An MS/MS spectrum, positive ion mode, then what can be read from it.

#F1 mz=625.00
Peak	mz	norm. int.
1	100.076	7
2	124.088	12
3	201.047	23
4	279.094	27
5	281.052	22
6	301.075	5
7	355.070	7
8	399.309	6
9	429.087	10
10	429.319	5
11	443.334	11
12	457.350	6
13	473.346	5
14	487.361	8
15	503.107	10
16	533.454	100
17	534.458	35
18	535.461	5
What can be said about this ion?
Likely siloxane background ion. This scan alone may not settle the call. Estimated probability 0.93. Eluted at 15.2 min.

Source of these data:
Source given for the study: cover crops
Preparation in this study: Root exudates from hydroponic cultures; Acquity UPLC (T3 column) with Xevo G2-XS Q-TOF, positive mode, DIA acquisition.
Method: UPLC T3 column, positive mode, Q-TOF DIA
Material: root exudate
Setting: hydroponic
Dataset: CoverCrop RootExudates LCMS/MS DIA
MassIVE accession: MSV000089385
